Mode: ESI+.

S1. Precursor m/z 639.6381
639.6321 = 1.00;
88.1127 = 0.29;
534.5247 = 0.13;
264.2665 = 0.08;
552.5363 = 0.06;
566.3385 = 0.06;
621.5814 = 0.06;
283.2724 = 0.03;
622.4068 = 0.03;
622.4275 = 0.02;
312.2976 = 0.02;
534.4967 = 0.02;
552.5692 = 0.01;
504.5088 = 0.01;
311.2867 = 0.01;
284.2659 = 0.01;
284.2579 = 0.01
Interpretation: By mass alone: 88.1127 C5H14N+. Tentative formulas, best first: C40H83N2O3+ (score 0.18, explains 36%). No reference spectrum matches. Elutes at 7.1 min.

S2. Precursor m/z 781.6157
781.6148 = 1.00 <C43H87N2NaO6P+ (precursor)>;
722.5447 = 0.17 <C40H78NNaO6P+ (C3H9N lost)>;
598.5526 = 0.10;
391.3122 = 0.04;
392.3091 = 0.02;
390.3164 = 0.02 <C28H40N+>;
390.2895 = 0.01;
391.2814 = 0.01;
640.5789 = 0.01;
389.2971 = 0.01;
265.2732 = 0.01;
392.2769 = 0.01;
492.3414 = 0.01;
393.2869 = 0.01;
639.5550 = 0.01;
601.5923 = 0.01;
514.3130 = 0.01
Interpretation: Ion C43H87N2NaO6P+, likely [M+Na]+ of C43H87N2O6P; structure open. Likely class: Sphingolipids. (p = 0.86). Elutes at 7.2 min.

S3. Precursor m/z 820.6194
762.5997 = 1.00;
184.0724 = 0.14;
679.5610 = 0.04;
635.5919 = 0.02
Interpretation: Ion formula probably C48H87NO7P+. This scan alone may not settle the call. Elutes at 7.2 min.

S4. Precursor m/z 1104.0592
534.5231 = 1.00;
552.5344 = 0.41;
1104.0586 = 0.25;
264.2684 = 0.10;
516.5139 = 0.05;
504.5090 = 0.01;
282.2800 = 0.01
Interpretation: Ion formula probably C70H139N2O6+. Some main peaks are unassigned, so the spectrum may be mixed. Elutes at 7.2 min.

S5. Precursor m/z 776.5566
776.5599 = 1.00 <C45H79NO7P+ (precursor)>;
385.2737 = 0.38 <C25H37O3+>;
392.2919 = 0.19;
635.5391 = 0.12 <C43H71O3+ (C2H8NO4P lost)>;
508.2780 = 0.03;
294.3124 = 0.01;
307.3024 = 0.01;
758.5631 = 0.01;
774.0739 = 0.01;
758.6318 = 0.01;
466.3311 = 0.01
Interpretation: Tentatively the lipid PE O-40:7 (C45H78NO7P, [M+H]+). (p = 0.51). Elutes at 7.2 min.

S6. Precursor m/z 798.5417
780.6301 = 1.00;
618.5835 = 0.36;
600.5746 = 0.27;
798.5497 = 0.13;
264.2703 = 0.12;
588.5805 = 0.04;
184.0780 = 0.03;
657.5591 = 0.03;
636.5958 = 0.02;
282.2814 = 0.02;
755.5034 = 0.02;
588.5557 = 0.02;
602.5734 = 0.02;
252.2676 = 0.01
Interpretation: The ion is C45H78NNaO7P+. Another ion of the same compound would help confirm this. Elutes at 7.2 min.

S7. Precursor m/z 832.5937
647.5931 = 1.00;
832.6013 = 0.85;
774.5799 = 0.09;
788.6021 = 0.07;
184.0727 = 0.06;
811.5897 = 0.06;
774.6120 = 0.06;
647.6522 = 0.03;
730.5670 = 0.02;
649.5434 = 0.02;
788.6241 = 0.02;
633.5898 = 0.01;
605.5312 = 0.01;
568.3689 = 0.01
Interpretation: Ion formula probably C47H88KNO6P+. Another ion of the same compound would help confirm this. Elutes at 7.3 min.

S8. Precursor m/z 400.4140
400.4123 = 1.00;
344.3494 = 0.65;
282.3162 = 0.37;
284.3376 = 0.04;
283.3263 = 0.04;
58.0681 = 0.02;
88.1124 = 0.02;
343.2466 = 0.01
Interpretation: The ion is C25H54NO2+. This scan alone may not settle the call. Elutes at 7.3 min.

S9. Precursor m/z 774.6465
774.6468 = 1.00 <C44H88NO9+ (precursor)>;
612.5909 = 0.66 <C38H78NO4+ (C6H10O5 lost)>;
594.5823 = 0.42 <C38H76NO3+ (C6H12O6 lost)>;
184.0729 = 0.17 <C9H12O4+•>;
633.5695 = 0.12 <C37H77O7+ (C7H11NO2 lost)>;
576.5710 = 0.03 <C38H74NO2+ (C6H14O7 lost)>;
185.0774 = 0.02;
756.6326 = 0.02;
632.5729 = 0.02;
339.2861 = 0.02;
328.3200 = 0.01;
284.2935 = 0.01;
266.2899 = 0.01;
772.1628 = 0.01;
731.5007 = 0.01;
631.5579 = 0.01
Interpretation: Probably HexCer 38:0;O3, C44H87NO9, as [M+H]+. (p = 0.74). Elutes at 7.4 min.

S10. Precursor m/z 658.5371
658.5389 = 1.00 <C41H72NO5+ (precursor)>;
313.2728 = 0.93 <C19H37O3+>;
623.5122 = 0.22;
641.5066 = 0.16;
385.2757 = 0.14 <C25H37O3+>;
293.2161 = 0.10;
311.2354 = 0.06 <C22H31O+>;
641.4902 = 0.05;
367.2770 = 0.04;
623.4041 = 0.04;
611.3854 = 0.03;
293.2363 = 0.03;
175.1489 = 0.03;
109.1060 = 0.03;
641.5286 = 0.02;
159.1195 = 0.02;
145.0961 = 0.02;
243.2042 = 0.02;
215.1429 = 0.02;
211.1468 = 0.02;
187.1428 = 0.02;
131.0827 = 0.02
Interpretation: Ion C41H72NO5+, likely [M+NH4]+ of C41H68O5; structure open. This scan alone may not settle the call. (p = 0.75). Elutes at 7.5 min.

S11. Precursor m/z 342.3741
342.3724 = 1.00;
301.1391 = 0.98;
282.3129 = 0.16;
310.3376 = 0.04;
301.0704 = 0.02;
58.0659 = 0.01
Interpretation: Ion formula probably C22H48NO+. This scan alone may not settle the call. Elutes at 7.5 min.

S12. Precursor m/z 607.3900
607.3896 = 1.00 <C38H56O4P+ (precursor)>;
495.2647 = 0.64 <C30H40O4P+ (C8H16 lost)>;
551.3283 = 0.52 <C34H48O4P+ (C4H8 lost)>;
439.2021 = 0.27 <C26H32O4P+ (C12H24 lost)>;
383.1400 = 0.11 <C22H24O4P+>;
327.0766 = 0.05 <C18H16O4P+>;
605.4546 = 0.01
Interpretation: Ion C38H56O4P+, likely [M+H]+ of C38H55O4P; structure open. Likely class: Organic phosphoric acids and derivatives. (p = 0.87). Elutes at 7.6 min.
Chance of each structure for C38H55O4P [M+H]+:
CC(C)(C)c1ccc(OP(=O)(Oc2ccc(C(C)(C)C)cc2C(C)(C)C)Oc2ccc(C(C)(C)C)cc2C(C)(C)C)cc1 (in silico): 0.16
(2-tert-butylphenyl) bis(2,4-ditert-butylphenyl) phosphate, CC(C)(C)c1ccc(OP(=O)(Oc2ccccc2C(C)(C)C)Oc2ccc(C(C)(C)C)cc2C(C)(C)C)c(C(C)(C)C)c1: 0.04
something else: 0.80

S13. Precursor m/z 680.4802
663.4497 = 1.00 <C42H64O4P+ (NH3 lost)>;
607.3870 = 0.52 <C38H56O4P+ (C4H11N lost)>;
551.3247 = 0.31 <C34H48O4P+ (C8H19N lost)>;
495.2628 = 0.21 <C30H40O4P+ (C12H27N lost)>;
439.2005 = 0.10 <C26H32O4P+>;
680.4774 = 0.10 <C42H67NO4P+ (precursor)>;
664.9380 = 0.09;
664.5350 = 0.08;
665.5271 = 0.08;
665.3359 = 0.08;
665.7455 = 0.05;
383.1389 = 0.05 <C22H24O4P+>;
661.3363 = 0.05;
665.1541 = 0.04;
327.0764 = 0.02;
664.9727 = 0.02;
605.4526 = 0.01;
664.7708 = 0.01
Interpretation: Tentatively Tris(2,4-di-tert-butylphenyl)phosphate, CC(C)(C)c1ccc(OP(=O)(Oc2ccc(C(C)(C)C)cc2C(C)(C)C)Oc2ccc(C(C)(C)C)cc2C(C)(C)C)c(C(C)(C)C)c1 (C42H63O4P, [M+NH4]+). (p = 0.60). Elutes at 7.6 min.
Chance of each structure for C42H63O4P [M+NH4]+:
Tris(2,4-di-tert-butylphenyl)phosphate, CC(C)(C)c1ccc(OP(=O)(Oc2ccc(C(C)(C)C)cc2C(C)(C)C)Oc2ccc(C(C)(C)C)cc2C(C)(C)C)c(C(C)(C)C)c1: 0.60
tris(3,5-ditert-butylphenyl) phosphate, CC(C)(C)c1cc(OP(=O)(Oc2cc(C(C)(C)C)cc(C(C)(C)C)c2)Oc2cc(C(C)(C)C)cc(C(C)(C)C)c2)cc(C(C)(C)C)c1: 0.04
something else: 0.36

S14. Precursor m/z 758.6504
596.5961 = 1.00 <C38H78NO3+ (C6H10O5 lost)>;
758.6443 = 0.64 <C44H88NO8+ (precursor)>;
578.5847 = 0.55 <C38H76NO2+ (C6H12O6 lost)>;
184.0727 = 0.04;
284.2947 = 0.04;
740.6304 = 0.03;
312.3239 = 0.03;
266.2847 = 0.02;
560.5778 = 0.02;
617.5710 = 0.02;
302.3105 = 0.02
Interpretation: Probably HexCer 38:0;O2, C44H87NO8, as [M+H]+. (p = 0.85). Elutes at 7.6 min.

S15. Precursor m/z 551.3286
551.3292 = 1.00 <C34H48O4P+ (precursor)>;
495.2660 = 0.78 <C30H40O4P+ (C4H8 lost)>;
439.2005 = 0.36 <C26H32O4P+ (C8H16 lost)>;
383.1371 = 0.19;
327.0745 = 0.15;
251.0473 = 0.01
Interpretation: Tentatively bis(2,4-ditert-butylphenyl) phenyl phosphate, CC(C)(C)c1ccc(OP(=O)(Oc2ccccc2)Oc2ccc(C(C)(C)C)cc2C(C)(C)C)c(C(C)(C)C)c1 (C34H47O4P, [M+H]+). Likely class: Organic phosphoric acids and derivatives. (p = 0.55). Elutes at 7.6 min.
Chance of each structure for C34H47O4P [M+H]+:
bis(2,4-ditert-butylphenyl) phenyl phosphate, CC(C)(C)c1ccc(OP(=O)(Oc2ccccc2)Oc2ccc(C(C)(C)C)cc2C(C)(C)C)c(C(C)(C)C)c1: 0.55
something else: 0.45

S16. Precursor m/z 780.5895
780.5881 = 1.00 <C45H83NO7P+ (precursor)>;
389.3048 = 0.94 <C25H41O3+>;
392.2921 = 0.54;
639.5710 = 0.37 <C43H75O3+ (C2H8NO4P lost)>;
512.3133 = 0.10 <C27H47NO6P+>;
762.5767 = 0.05 <C45H81NO6P+ (H2O lost)>;
307.2987 = 0.04 <C21H39O+>;
294.3151 = 0.03;
466.3312 = 0.02;
778.0969 = 0.02;
358.3092 = 0.01;
621.5610 = 0.01
Interpretation: Tentatively the lipid PE O-40:5 (C45H82NO7P, [M+H]+). (p = 0.52). Elutes at 7.6 min.

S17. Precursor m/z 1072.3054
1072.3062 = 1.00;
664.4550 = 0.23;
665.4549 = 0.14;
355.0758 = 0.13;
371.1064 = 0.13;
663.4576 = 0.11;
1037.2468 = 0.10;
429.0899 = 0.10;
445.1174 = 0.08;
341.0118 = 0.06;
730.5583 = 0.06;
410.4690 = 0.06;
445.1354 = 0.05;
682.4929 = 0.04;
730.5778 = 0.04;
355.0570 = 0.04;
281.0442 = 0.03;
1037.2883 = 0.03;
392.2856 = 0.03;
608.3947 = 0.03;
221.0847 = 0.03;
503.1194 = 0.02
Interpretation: Likely siloxane background ion. This scan alone may not settle the call. (p = 0.93). Elutes at 7.7 min.

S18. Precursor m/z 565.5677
565.5646 = 1.00 <C36H73N2O2+ (precursor)>;
310.3089 = 0.25 <C20H40NO+>;
282.2803 = 0.19 <C18H36NO+>;
309.3279 = 0.11 <C20H41N2+>;
281.2958 = 0.08 <C18H37N2+>;
327.3327 = 0.07;
299.3019 = 0.07;
507.5250 = 0.02 <C33H67N2O+ (C3H6O lost)>;
417.3151 = 0.01;
548.5450 = 0.01;
426.3145 = 0.01
Interpretation: Likely N-[2-(hexadecanoylamino)ethyl]octadecanamide, CCCCCCCCCCCCCCCCCC(=O)NCCNC(=O)CCCCCCCCCCCCCCC or a close isomer (C36H72N2O2, [M+H]+). (p = 0.73). Elutes at 7.7 min.
Chance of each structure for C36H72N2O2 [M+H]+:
N-[2-(hexadecanoylamino)ethyl]octadecanamide, CCCCCCCCCCCCCCCCCC(=O)NCCNC(=O)CCCCCCCCCCCCCCC: 0.73
something else: 0.27

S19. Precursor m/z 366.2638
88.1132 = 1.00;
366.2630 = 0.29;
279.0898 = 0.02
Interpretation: Ion formula probably C21H36NO4+. This scan alone may not settle the call. Elutes at 7.8 min.

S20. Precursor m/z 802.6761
640.6224 = 1.00 <C40H82NO4+ (C6H10O5 lost)>;
622.6113 = 0.57 <C40H80NO3+ (C6H12O6 lost)>;
802.6756 = 0.44 <C46H92NO9+ (precursor)>;
604.6010 = 0.05 <C40H78NO2+ (C6H14O7 lost)>;
284.2939 = 0.03;
356.3521 = 0.03;
784.6590 = 0.03;
266.2838 = 0.02
Interpretation: Probably HexCer 40:0;O3, C46H91NO9, as [M+H]+. (p = 0.80). Elutes at 7.9 min.

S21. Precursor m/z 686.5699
686.5749 = 1.00 <C43H76NO5+ (precursor)>;
391.2854 = 0.95 <C24H39O4+>;
341.3060 = 0.66 <C21H41O3+>;
431.0852 = 0.43;
279.1580 = 0.32 <C16H23O4+>;
149.0227 = 0.31 <C8H5O3+>;
429.0891 = 0.23;
651.5297 = 0.22 <C43H71O4+ (H2O + NH3 lost)>;
343.0123 = 0.21;
430.0852 = 0.21;
341.0191 = 0.21;
355.0645 = 0.15;
342.0284 = 0.12;
357.0580 = 0.12;
167.0347 = 0.11 <C8H7O4+>;
669.5246 = 0.11;
205.0834 = 0.09;
283.0501 = 0.09;
385.2780 = 0.09;
401.9763 = 0.09;
207.0288 = 0.09 <C10H7O5+>;
408.3057 = 0.08
Interpretation: Ion C43H76NO5+, likely [M+NH4]+ of C43H72O5; structure open. Likely class: Glycerolipids. (p = 0.94). Elutes at 8.0 min.

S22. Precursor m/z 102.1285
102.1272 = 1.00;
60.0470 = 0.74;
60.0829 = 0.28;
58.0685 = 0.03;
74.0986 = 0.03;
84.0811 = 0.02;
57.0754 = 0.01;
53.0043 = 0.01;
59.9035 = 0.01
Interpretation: Ion formula probably C6H16N+. Elutes at 8.0 min.

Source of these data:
Source: Mus musculus
This injection: time: 16 weeks of age; treatment: control diet; strain: C57BL/6; material: dorsal root ganglia
Project: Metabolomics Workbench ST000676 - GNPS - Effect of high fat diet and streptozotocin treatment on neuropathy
